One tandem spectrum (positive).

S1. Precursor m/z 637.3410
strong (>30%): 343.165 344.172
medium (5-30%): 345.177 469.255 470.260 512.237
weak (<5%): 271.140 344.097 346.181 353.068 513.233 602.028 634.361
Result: Tentative composition C28H54NaO14+. This ion alone may not settle the call. It comes off at 145 s.

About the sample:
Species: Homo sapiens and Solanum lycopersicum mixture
Acquired on: maXis
Preparation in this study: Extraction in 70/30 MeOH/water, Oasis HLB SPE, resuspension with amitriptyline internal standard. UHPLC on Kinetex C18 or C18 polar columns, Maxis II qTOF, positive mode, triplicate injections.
Run details: extract: 70/30 methanol/water, SPE Oasis HLB; material: mixture of human serum (NIST SRM 1950), human fecal extracts and tomato seedling extract; serum percent: 20
Dataset: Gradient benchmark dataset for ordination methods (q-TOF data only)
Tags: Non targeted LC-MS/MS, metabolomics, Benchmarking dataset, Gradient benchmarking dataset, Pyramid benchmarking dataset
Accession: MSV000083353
